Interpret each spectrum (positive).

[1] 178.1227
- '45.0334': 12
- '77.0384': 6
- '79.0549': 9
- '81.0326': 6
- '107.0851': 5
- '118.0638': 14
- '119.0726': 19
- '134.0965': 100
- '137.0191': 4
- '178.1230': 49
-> Likely formula C11H15NO ([M+H]+, ion C11H16NO+). (p = 0.89). Retention 0.6 min.
Fragment ions: 178.1230: C11H16NO+ precursor | 134.0965: C9H12N+ (C2H4O lost) | 119.0726: C8H9N+• | 118.0638: C8H8N+ (C3H8O lost) | 107.0851: C8H11+ (C3H5NO lost) | 81.0326: C5H5O+ (C6H11N lost) | 79.0549: C6H7+ (C5H9NO lost) | 77.0384: C6H5+ | 45.0334: C2H5O+

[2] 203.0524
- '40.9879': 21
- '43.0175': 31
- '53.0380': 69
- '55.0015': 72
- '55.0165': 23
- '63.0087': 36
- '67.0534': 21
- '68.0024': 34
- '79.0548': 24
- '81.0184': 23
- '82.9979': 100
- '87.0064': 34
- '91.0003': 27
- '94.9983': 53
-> Tentative composition C6H12NaO6+. May be an in-source fragment. (p = 0.81). Retention 0.7 min.
Fragment ions: 94.9983: CH3O5+ | 87.0064: C3H3O3+ | 82.9979: H3O5+ | 81.0184: CH5O4+ | 67.0534: C5H7+ | 63.0087: CH3O3+ | 53.0380: C4H5+ | 43.0175: C2H3O+

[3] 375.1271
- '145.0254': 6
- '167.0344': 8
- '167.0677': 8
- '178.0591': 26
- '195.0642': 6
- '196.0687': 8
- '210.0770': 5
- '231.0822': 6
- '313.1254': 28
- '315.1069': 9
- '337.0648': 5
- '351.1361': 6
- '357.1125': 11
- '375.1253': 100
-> Precursor loses C2H4O2 to 315.1069, C6H12O6 to 195.0642. Retention 0.7 min.

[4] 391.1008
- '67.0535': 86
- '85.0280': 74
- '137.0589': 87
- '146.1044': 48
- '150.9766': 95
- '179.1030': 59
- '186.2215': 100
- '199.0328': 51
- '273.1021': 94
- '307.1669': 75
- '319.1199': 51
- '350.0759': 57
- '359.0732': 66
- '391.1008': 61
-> Precursor loses CH4O to 359.0732. Low-mass fragments fit 85.0280 C4H5O2+, 67.0535 C5H7+. Retention 0.8 min.

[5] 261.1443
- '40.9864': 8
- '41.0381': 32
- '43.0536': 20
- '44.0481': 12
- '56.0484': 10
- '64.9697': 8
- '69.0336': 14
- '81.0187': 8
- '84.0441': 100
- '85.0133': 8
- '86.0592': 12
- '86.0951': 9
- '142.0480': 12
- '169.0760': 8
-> Tentative composition C11H21N2O5+. Class: Carboxylic acids and derivatives. (p = 0.59). Retention 0.8 min.
Fragment ions: 86.0951: C5H12N+ | 86.0592: C4H8NO+ | 84.0441: C4H6NO+ | 81.0187: CH5O4+ | 69.0336: C4H5O+ | 56.0484: C3H6N+ | 43.0536: C3H7+ | 41.0381: C3H5+

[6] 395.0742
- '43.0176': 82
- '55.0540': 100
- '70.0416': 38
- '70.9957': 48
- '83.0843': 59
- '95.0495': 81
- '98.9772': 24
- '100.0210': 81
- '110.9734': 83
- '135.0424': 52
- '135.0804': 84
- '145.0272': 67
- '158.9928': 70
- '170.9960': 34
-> Low-mass fragments fit 95.0495 C6H7O+, 83.0843 C6H11+, 55.0540 C4H7+, 43.0176 C2H3O+. Retention 0.9 min.

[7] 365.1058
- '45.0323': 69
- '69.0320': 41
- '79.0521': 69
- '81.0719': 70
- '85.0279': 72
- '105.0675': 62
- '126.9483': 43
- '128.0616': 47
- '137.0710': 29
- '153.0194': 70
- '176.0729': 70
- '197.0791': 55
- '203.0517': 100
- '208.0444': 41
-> Likely formula C12H22O11 ([M+Na]+, ion C12H22NaO11+). (p = 0.72). Retention 0.9 min.
Fragment ions: 203.0517: C6H12NaO6+ | 128.0616: C10H8+• | 85.0279: C4H5O2+ | 69.0320: C2H6NaO+ | 45.0323: C2H5O+

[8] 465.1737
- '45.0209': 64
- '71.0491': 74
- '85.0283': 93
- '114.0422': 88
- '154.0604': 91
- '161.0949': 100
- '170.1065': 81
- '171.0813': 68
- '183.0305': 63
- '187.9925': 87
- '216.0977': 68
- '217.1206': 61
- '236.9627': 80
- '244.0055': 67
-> Low-mass fragments fit 85.0283 C4H5O2+. Retention 0.9 min.

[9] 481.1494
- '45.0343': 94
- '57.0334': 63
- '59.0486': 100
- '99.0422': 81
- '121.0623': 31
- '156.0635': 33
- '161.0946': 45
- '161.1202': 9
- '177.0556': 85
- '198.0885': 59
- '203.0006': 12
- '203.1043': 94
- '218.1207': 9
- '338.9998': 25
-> Low-mass fragments fit 59.0486 C3H7O+, 57.0334 C3H5O+, 45.0343 C2H5O+. Retention 0.9 min.

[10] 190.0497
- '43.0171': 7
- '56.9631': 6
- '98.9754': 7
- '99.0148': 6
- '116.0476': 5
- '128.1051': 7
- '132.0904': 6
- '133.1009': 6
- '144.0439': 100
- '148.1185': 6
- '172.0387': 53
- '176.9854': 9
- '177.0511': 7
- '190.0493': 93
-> Likely Kynurenic acid, O=C(O)c1cc(=O)c2ccccc2[nH]1 (C10H7NO3, [M+H]+). Class: Quinolines and derivatives. This scan alone may not settle the call. (p = 0.81). Retention 1.0 min.
Fragment ions: 190.0493: C10H8NO3+ precursor | 172.0387: C10H6NO2+ (H2O lost) | 144.0439: C9H6NO+ (CH2O2 lost) | 43.0171: C2H3O+
Ranked candidates for C10H7NO3 [M+H]+: Kynurenic acid, O=C(O)c1cc(=O)c2ccccc2[nH]1 81% | other 19%

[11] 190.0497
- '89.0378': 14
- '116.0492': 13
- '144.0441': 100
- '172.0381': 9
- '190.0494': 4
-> Likely Kynurenic acid, O=C(O)c1cc(=O)c2ccccc2[nH]1 (C10H7NO3, [M+H]+). (p = 0.75). Retention 1.0 min.
Fragment ions: 190.0494: C10H8NO3+ precursor | 172.0381: C10H6NO2+ (H2O lost) | 144.0441: C9H6NO+ (CH2O2 lost) | 116.0492: C8H6N+ (C2H2O3 lost) | 89.0378: C7H5+
Ranked candidates for C10H7NO3 [M+H]+: Kynurenic acid, O=C(O)c1cc(=O)c2ccccc2[nH]1 75% | 8-hydroxy-2-quinolinecarboxylic acid, O=C(O)c1ccc2cccc(O)c2n1 4% | other 21%

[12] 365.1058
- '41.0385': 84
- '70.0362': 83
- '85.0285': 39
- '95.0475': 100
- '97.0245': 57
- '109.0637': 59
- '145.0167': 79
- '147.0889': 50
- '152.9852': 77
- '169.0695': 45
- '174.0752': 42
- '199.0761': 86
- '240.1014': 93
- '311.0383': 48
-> Tentative composition C12H22NaO11+. This scan alone may not settle the call. Much of the strong signal is not assigned to this ion. Retention 1.0 min.

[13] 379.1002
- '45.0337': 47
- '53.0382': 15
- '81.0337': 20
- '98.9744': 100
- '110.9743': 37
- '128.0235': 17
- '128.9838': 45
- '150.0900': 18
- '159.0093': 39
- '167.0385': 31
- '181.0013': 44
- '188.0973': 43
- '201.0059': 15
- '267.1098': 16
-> Tentative composition C16H20NaO9+. This scan alone may not settle the call. Much of the strong signal is not assigned to this ion. Retention 1.0 min.

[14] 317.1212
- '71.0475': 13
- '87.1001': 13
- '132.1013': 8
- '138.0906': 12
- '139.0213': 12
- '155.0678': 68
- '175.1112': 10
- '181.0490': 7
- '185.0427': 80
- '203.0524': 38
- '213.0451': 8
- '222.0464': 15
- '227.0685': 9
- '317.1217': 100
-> Tentative composition C12H22NaO8+. (p = 0.57). Retention 1.0 min.
Fragment ions: 317.1217: C12H22NaO8+ precursor | 203.0524: C6H12NaO6+ | 185.0427: C6H10NaO5+ | 181.0490: C9H9O4+ | 155.0678: C6H12NaO3+

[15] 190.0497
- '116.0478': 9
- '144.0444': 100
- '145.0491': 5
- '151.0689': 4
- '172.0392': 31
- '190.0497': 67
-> Likely Kynurenic acid, O=C(O)c1cc(=O)c2ccccc2[nH]1 (C10H7NO3, [M+H]+). (p = 0.77). Retention 1.0 min.
Fragment ions: 190.0497: C10H8NO3+ precursor | 172.0392: C10H6NO2+ (H2O lost) | 144.0444: C9H6NO+ (CH2O2 lost)
Ranked candidates for C10H7NO3 [M+H]+: Kynurenic acid, O=C(O)c1cc(=O)c2ccccc2[nH]1 77% | 8-hydroxy-2-quinolinecarboxylic acid, O=C(O)c1ccc2cccc(O)c2n1 4% | other 19%

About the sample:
Organism or sample type: Thapsia garganica
Preparation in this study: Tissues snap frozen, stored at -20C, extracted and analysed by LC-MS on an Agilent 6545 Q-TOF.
Dataset: Thapsia Chemical Defense
Keywords: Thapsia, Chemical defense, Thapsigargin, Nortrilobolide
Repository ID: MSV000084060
